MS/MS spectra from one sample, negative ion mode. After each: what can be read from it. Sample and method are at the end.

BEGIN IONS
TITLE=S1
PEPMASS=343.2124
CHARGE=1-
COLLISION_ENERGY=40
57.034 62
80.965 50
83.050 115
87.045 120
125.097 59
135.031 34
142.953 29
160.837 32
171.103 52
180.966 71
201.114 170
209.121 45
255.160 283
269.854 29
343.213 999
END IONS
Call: [M-H]- of C18H32O6; a weak lead is delta14-9-PhytoF, CCC(O)C=CC(O)C1CC(O)C(CCCCCCCC(=O)O)O1 or something close to it. Class: Fatty Acyls. RT = 9.5 min.
Peak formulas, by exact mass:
  343.213 = C18H31O6- precursor
  255.160 = C14H23O4-
  201.114 = C10H17O4-
  171.103 = C9H15O3-
  125.097 = C8H13O-
  87.045 = C4H7O2-
  83.050 = C5H7O-
  57.034 = C3H5O-

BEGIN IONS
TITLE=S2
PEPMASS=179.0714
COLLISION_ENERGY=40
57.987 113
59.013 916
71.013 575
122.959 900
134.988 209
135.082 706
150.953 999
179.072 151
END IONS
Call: The ion is C10H11O3-. The spectrum may be mixed. RT = 9.4 min

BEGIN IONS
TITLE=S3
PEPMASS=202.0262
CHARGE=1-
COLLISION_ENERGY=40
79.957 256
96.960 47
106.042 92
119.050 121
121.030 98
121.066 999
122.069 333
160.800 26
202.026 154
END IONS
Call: Ion formula probably C8H9O4S-. What was isolated is the M+1 isotope of that ion. RT = 9.6 min

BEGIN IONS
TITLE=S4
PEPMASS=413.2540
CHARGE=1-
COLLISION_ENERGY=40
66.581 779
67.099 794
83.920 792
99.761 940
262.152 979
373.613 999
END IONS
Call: Ion formula probably C22H37O7-. Some main peaks are unassigned, so the spectrum may be mixed. RT = 9.6 min

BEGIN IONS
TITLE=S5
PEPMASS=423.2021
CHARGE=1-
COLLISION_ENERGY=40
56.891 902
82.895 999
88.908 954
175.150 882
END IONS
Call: The ion is C22H31O8-. Some main peaks are unassigned, so the spectrum may be mixed. The spectrum may be mixed. RT = 9.1 min

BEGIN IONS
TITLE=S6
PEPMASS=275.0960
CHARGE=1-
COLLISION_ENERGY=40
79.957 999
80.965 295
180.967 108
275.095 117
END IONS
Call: C12H19O5S-; most likely C12H20O5S as [M-H]-. No structure assigned. RT = 9.6 min.
Peak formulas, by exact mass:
  275.095 = C12H19O5S- precursor
  80.965 = HO3S-

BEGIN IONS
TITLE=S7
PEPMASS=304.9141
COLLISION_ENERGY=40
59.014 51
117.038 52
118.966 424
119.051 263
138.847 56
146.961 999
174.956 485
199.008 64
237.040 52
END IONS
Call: Likely inorganic or metal-containing ion. RT = 9.4 min

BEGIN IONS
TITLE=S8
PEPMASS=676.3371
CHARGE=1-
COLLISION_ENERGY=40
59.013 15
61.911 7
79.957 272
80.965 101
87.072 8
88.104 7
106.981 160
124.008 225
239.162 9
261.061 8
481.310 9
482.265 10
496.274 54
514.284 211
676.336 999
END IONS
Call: Neutral losses: C6H10O5 to 514.284, C6H12O6 to 496.274. RT = 9.5 min

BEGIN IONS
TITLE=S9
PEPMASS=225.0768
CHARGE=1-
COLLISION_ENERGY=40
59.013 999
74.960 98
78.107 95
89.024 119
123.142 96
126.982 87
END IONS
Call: C11H13O5-; most likely C11H14O5 as [M-H]-. No structure assigned. RT = 9.3 min.
Peak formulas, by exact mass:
  89.024 = C3H5O3-
  59.013 = C2H3O2-

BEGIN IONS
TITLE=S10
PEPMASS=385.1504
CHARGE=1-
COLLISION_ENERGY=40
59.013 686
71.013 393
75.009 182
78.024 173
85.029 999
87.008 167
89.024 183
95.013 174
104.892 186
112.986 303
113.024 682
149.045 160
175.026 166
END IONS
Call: C18H25O9-; most likely C18H26O9 as [M-H]-. No structure assigned. RT = 9.1 min.
Peak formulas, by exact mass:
  175.026 = C6H7O6-
  149.045 = C5H9O5-
  113.024 = C5H5O3-
  95.013 = C5H3O2-
  89.024 = C3H5O3-
  87.008 = C3H3O3-
  85.029 = C4H5O2-
  75.009 = C2H3O3-
  71.013 = C3H3O2-
  59.013 = C2H3O2-

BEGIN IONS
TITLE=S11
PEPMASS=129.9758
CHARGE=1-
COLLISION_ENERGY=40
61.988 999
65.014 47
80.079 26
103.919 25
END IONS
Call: Likely inorganic or metal-containing ion. RT = 9.7 min

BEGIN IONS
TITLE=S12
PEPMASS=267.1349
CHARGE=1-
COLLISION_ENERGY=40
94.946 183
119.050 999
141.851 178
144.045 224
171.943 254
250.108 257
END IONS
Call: Ion formula probably C13H19N2O4-. RT = 9.6 min.
Peak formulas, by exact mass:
  250.108 = C13H16NO4-
  144.045 = C9H6NO-
  119.050 = C8H7O-

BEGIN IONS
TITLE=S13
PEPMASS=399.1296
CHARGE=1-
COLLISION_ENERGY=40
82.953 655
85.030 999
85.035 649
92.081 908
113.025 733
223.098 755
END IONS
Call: Ion formula probably C18H23O10-. RT = 9.0 min.
Possible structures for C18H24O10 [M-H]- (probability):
  COc1cc(CCCCC(=O)OC2OC(C(=O)O)C(O)C(O)C2O)ccc1O: 0.20
  other: 0.80
Peak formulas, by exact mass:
  223.098 = C12H15O4-
  113.025 = C5H5O3-
  85.030 = C4H5O2-

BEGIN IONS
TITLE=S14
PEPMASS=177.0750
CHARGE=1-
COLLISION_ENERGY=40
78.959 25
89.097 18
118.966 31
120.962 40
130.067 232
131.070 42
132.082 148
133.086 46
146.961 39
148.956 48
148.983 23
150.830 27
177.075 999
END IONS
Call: The ion is C10H10NO2-. What was isolated is the M+1 isotope of that ion. RT = 9.1 min

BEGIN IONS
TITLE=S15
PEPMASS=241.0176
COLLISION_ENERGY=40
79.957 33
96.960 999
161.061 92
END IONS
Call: C10H9O5S-; most likely C10H10O5S as [M-H]-. No structure assigned. The spectrum may be mixed. RT = 9.2 min.
Possible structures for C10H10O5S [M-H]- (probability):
  {[(3E)-2-oxo-4-phenylbut-3-en-1-yl]oxy}sulfonic acid, O=C(C=Cc1ccccc1)COS(=O)(=O)O: 0.14
  other: 0.86
Peak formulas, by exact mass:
  161.061 = C10H9O2-
  96.960 = HO4S-

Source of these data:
Species: Canis lupus familiaris
MS platform: Thermo Q Exactive Orbitrap
Material: serum
Run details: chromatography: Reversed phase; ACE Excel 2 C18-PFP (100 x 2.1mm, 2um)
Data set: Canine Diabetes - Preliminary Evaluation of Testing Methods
